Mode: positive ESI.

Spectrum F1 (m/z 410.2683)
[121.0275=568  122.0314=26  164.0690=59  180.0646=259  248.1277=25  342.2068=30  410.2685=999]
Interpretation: Ion formula probably C26H36NO3+. Estimated probability 0.81. RT = 530 s.
Annotated peaks: 121.0275 C7H5O2+ | 164.0690 C9H10NO2+ | 180.0646 C9H10NO3+ | 248.1277 C14H18NO3+ | 342.2068 C21H28NO3+ (C5H8 lost) | 410.2685 C26H36NO3+ (precursor)

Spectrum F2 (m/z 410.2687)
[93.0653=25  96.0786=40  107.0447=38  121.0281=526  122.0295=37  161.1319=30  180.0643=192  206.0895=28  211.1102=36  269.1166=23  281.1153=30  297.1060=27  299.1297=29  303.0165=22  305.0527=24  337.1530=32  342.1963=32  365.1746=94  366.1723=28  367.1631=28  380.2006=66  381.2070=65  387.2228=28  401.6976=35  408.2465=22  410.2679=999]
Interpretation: Ion formula probably C26H36NO3+. A better scan would help confirm this. Estimated probability 0.79. RT = 532 s.
Annotated peaks: 121.0281 C7H5O2+ | 161.1319 C12H17+ | 180.0643 C9H10NO3+ | 211.1102 C15H15O+ | 269.1166 C17H17O3+ | 281.1153 C18H17O3+ | 410.2679 C26H36NO3+ (precursor)

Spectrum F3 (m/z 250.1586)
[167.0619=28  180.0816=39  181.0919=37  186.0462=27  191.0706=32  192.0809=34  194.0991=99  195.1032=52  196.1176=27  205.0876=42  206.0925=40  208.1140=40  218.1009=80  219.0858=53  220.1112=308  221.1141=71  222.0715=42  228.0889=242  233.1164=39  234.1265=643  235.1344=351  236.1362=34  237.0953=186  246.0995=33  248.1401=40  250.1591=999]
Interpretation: Ion C18H20N+, likely [M+H]+ of C18H19N; structure open. Estimated probability 0.87. RT = 532 s.
Annotated peaks: 180.0816 C13H10N+ (C5H10 lost) | 192.0809 C14H10N+ (C4H10 lost) | 220.1112 C16H14N+ (C2H6 lost) | 234.1265 C17H16N+ (CH4 lost) | 250.1591 C18H20N+ (precursor)

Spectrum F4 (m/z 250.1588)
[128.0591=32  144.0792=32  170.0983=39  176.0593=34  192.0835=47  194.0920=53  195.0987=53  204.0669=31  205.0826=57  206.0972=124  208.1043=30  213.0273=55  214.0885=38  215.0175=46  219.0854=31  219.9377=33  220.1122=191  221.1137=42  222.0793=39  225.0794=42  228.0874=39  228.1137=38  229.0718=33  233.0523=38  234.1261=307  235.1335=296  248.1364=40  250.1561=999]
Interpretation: Ion C18H20N+, likely [M+H]+ of C18H19N; structure open. Estimated probability 0.79. RT = 534 s.
Annotated peaks: 144.0792 C10H10N+ | 206.0972 C15H12N+ (C3H8 lost) | 220.1122 C16H14N+ (C2H6 lost) | 234.1261 C17H16N+ (CH4 lost) | 250.1561 C18H20N+ (precursor)

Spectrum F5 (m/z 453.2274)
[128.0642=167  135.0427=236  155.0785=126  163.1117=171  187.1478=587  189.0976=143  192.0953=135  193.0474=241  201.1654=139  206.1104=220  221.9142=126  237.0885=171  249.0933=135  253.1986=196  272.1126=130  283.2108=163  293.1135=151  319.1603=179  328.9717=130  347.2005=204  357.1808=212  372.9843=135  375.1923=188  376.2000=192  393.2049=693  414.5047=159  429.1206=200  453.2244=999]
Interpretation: Ion formula probably C27H33O6+. RT = 535 s

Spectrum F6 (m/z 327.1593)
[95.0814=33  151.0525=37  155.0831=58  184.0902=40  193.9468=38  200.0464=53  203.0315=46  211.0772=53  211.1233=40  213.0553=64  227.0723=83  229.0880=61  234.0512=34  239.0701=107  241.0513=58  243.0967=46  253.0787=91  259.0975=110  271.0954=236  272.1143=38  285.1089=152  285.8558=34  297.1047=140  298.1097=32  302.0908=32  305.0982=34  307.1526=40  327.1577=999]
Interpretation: Ion C20H23O4+, likely [M+H]+ of C20H22O4; structure open. RT = 543 s

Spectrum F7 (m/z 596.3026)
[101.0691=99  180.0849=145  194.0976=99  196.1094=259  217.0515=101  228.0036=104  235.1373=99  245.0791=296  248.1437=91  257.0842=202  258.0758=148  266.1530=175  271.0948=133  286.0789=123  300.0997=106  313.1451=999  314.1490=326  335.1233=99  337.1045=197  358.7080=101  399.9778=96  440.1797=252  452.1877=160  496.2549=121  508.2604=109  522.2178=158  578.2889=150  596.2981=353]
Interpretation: Precursor loses H2O to 578.2889. Small ions: 101.0691 C4H9N2O+. Tentative formulas, best first: C37H42NO6+, score 0.45. RT = 544 s

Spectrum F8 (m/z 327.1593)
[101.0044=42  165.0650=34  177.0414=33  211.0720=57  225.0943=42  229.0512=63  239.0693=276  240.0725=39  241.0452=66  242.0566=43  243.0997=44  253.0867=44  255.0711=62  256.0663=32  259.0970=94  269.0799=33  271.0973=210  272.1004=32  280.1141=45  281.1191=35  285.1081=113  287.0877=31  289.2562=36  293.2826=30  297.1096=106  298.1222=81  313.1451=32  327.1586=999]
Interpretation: Ion formula probably C20H23O4+. RT = 544 s

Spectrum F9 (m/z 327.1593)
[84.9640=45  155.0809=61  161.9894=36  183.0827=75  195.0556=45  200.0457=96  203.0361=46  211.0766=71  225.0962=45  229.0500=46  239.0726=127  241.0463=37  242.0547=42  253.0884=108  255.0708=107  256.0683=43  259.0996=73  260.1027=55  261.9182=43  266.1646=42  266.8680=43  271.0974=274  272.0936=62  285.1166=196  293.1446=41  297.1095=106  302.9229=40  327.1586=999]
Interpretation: Ion formula probably C20H23O4+. RT = 546 s

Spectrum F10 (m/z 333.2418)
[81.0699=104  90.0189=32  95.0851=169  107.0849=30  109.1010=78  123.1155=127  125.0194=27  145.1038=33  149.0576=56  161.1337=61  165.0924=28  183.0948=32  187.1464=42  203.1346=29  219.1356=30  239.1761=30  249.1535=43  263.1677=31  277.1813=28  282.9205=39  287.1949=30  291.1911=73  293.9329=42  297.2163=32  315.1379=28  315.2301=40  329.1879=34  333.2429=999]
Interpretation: Ion formula C21H33O3+; adduct and structure open. RT = 548 s

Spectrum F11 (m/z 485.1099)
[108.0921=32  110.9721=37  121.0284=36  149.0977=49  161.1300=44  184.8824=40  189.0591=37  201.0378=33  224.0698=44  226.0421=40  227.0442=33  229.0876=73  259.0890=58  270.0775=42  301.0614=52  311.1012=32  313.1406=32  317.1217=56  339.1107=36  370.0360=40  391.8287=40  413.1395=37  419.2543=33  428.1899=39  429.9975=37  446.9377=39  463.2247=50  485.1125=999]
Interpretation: Ion formula probably C23H21F3N2NaO3S+. This ion alone may not settle the call. Estimated probability 0.67. RT = 548 s.
Annotated peaks: 110.9721 C2HF2OS+ | 189.0591 C6H9F3N2Na+ | 370.0360 C19H10F2NO3S+ | 413.1395 C21H21F3N2NaO2+ (C2OS lost) | 485.1125 C23H21F3N2NaO3S+ (precursor)

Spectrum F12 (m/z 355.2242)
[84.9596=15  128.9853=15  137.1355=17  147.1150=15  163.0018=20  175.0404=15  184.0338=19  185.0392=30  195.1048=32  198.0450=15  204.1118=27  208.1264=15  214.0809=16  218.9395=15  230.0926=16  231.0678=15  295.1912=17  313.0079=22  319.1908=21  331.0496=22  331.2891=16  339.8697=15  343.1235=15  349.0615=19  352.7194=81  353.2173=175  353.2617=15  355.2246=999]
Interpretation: Ion formula probably C21H32NaO3+. This ion alone may not settle the call. RT = 549 s

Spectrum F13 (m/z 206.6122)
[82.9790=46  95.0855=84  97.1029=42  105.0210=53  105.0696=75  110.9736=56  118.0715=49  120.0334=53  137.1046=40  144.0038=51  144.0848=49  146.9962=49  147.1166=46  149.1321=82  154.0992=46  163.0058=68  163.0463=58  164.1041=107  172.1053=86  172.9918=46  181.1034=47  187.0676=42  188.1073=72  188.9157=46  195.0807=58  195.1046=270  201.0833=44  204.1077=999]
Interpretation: Unassigned. RT = 549 s

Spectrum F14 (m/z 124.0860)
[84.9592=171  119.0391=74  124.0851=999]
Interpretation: Ion formula C6H10N3+; adduct and structure open. A better scan would help confirm this. RT = 551 s

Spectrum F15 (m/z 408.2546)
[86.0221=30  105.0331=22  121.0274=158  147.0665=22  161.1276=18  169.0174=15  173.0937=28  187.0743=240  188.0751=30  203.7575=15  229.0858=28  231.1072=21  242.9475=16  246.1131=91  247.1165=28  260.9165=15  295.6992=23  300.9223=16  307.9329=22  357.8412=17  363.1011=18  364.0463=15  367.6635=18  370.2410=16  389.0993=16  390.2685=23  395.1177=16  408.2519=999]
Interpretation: Ion formula probably C26H34NO3+. A better scan would help confirm this. Estimated probability 0.77. RT = 552 s.
Annotated peaks: 86.0221 C3H4NO2+ | 105.0331 C7H5O+ | 121.0274 C7H5O2+ | 173.0937 C12H13O+ | 187.0743 C12H11O2+ | 229.0858 C14H13O3+ | 246.1131 C14H16NO3+ | 408.2519 C26H34NO3+ (precursor)

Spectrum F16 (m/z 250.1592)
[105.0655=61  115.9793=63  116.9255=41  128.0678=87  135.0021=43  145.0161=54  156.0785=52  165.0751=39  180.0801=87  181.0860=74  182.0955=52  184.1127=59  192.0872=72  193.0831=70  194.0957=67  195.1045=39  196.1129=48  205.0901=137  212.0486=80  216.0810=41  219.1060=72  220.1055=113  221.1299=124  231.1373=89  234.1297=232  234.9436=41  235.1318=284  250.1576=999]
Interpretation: Ion formula probably C18H20N+. RT = 552 s

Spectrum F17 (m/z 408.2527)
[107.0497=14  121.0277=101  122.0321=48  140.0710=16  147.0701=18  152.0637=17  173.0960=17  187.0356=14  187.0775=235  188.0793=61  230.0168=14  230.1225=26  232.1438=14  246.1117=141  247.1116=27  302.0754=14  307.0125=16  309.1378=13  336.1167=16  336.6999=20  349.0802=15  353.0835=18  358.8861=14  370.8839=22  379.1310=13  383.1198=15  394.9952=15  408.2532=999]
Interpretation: Ion formula probably C26H34NO3+. A better scan would help confirm this. RT = 553 s

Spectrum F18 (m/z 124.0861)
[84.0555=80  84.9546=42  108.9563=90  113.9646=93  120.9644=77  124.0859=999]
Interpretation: Ion formula probably C6H10N3+. A better scan would help confirm this. RT = 553 s

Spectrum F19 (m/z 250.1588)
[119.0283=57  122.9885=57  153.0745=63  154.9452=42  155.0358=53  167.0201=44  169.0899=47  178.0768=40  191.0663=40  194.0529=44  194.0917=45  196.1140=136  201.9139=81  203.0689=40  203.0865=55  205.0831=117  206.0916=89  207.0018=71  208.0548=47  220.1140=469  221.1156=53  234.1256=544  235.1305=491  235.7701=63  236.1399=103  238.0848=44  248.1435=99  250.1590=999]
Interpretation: Ion formula probably C18H20N+. A better scan would help confirm this. RT = 553 s

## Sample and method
Source: Citrus sinensis
Mass spectrometer: maXis 4G
Preparation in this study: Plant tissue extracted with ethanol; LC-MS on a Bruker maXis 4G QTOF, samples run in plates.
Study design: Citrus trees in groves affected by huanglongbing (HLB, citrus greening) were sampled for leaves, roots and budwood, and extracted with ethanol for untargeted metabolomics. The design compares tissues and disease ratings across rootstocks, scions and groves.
Material: Roots
Health: Sick
Genotype: rootstock: Swingle
Hlb disease rating: 3.5
Strain: Hamlin
Study: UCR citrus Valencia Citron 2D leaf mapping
